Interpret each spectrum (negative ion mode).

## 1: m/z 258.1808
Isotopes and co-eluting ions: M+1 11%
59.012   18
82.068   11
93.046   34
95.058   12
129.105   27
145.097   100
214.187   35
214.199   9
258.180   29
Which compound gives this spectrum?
Best ion formula, uncertain: C12H24N3O3-. This scan alone may not settle the call. Some main peaks are unassigned, so the spectrum may be mixed. RT = 5.8 min CE 30.

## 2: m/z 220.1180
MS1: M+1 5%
59.014   100 <C2H3O2->
What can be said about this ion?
Ion C9H18NO5-, likely [M-H]- of C9H19NO5; structure open. This scan alone may not settle the call. (p = 0.79). RT = 5.8 min CE 30.

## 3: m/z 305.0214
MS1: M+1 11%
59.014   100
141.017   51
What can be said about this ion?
Likely salt cluster ion: C8H12O8Na3-. (p = 0.97). RT = 5.9 min CE 30.

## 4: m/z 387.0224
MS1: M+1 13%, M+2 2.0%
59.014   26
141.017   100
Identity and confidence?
Likely salt cluster ion: C10H15O10Na4-. (p = 0.89). RT = 5.9 min CE 30.

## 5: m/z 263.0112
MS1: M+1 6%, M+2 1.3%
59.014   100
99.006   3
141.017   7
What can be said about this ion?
Likely salt cluster ion: C6H10O7Na3-. (p = 0.97). RT = 6.0 min CE 30.

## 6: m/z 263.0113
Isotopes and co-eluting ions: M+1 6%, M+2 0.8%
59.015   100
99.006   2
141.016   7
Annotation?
Likely salt cluster ion: C6H10O7Na3-. (p = 0.97). RT = 6.0 min CE 30.

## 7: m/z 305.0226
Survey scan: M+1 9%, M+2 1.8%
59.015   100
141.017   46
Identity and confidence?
Likely salt cluster ion: C8H12O8Na3-. (p = 0.97). RT = 6.0 min CE 30.

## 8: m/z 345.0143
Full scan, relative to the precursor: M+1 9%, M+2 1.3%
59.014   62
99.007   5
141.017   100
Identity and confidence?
Likely salt cluster ion: C8H13O9Na4-. (p = 0.91). RT = 6.0 min CE 30.

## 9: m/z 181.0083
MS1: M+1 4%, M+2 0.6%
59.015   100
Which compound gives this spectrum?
Likely salt cluster ion: C4H7O5Na2-. This scan alone may not settle the call. (p = 0.95). RT = 6.0 min CE 30.

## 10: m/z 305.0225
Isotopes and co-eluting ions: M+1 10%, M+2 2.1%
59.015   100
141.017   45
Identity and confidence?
Likely salt cluster ion: C8H12O8Na3-. (p = 0.97). RT = 6.0 min CE 30.

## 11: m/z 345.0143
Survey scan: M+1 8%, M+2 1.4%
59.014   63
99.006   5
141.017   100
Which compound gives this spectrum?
Likely salt cluster ion: C8H13O9Na4-. (p = 0.91). RT = 6.0 min CE 30.

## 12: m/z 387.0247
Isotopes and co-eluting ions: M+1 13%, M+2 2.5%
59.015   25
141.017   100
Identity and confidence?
Likely salt cluster ion: C10H15O10Na4-. (p = 0.86). RT = 6.0 min CE 30.

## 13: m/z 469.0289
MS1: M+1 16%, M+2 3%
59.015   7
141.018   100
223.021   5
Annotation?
Likely salt cluster ion: C12H18O12Na5-. (p = 0.92). RT = 6.0 min CE 30.

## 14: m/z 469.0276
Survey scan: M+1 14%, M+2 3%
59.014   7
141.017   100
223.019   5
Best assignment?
Likely salt cluster ion: C12H18O12Na5-. (p = 0.92). RT = 6.0 min CE 30.

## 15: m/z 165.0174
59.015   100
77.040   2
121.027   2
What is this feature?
Ion C8H5O4-, likely [M-H]- of C8H6O4; structure open. The spectrum may be mixed. RT = 6.1 min CE 30.

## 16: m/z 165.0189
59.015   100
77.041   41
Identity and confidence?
Best ion formula, uncertain: C8H5O4-. This scan alone may not settle the call. Some main peaks are unassigned, so the spectrum may be mixed. The spectrum may be mixed. RT = 6.2 min CE 30.

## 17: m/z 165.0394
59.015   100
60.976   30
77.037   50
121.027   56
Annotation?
Composition C5H9O6-; not identified further. Some main peaks are unassigned, so the spectrum may be mixed. RT = 6.2 min CE 30.

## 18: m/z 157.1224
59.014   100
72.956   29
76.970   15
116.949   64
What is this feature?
Ion C9H17O2-, likely [M-H]- of C9H18O2; structure open. Some main peaks are unassigned, so the spectrum may be mixed. The spectrum may be mixed. RT = 6.2 min CE 30.

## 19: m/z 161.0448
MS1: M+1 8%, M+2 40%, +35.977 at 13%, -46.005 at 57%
59.013   100 <C2H3O2->
60.995   54
Best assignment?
Composition C6H9O5-; not identified further. (p = 0.99). RT = 6.3 min CE 30.

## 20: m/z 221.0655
55.020   4 <C3H3O->
59.014   100 <C2H3O2->
121.054   6
132.977   27 <C3HO6- loss of C5H12O>
135.034   34
154.061   11
178.985   35
Best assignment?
Best ion formula, uncertain: C8H13O7-. (p = 0.85) The spectrum may be mixed. RT = 6.3 min CE 30.

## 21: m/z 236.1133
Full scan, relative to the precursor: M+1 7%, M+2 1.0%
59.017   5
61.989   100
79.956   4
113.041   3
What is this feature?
Best ion formula, uncertain: C9H18NO6-. This scan alone may not settle the call. (p = 0.89). RT = 6.3 min CE 30.

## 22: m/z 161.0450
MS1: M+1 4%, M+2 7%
41.003   10 <C2HO->
57.037   12
59.017   68
60.994   100 <CHO3->
69.034   67 <C4H5O- loss of C2H4O4>
Identity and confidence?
Ion C6H9O5-, likely [M-H]- of C6H10O5; structure open. (p = 0.89). RT = 6.3 min CE 30.
Possible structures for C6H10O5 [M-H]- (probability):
4-(2-hydroperoxyethyl)-5-methyl-1,3-dioxolan-2-one, CC1OC(=O)OC1CCOO, p=15%
not listed, p=85%

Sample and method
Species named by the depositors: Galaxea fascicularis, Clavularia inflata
Mass spectrometer: ABI Sciex 6600 TripleTOF
Sample metadata: time: 72 h; treatment: control (27 °C); method: HILIC, negative mode; material: whole coral holobiont; chromatography: HILIC; ACQUITY UPLC BEH Amide (100 x 2.1mm,1.7um)
Dataset: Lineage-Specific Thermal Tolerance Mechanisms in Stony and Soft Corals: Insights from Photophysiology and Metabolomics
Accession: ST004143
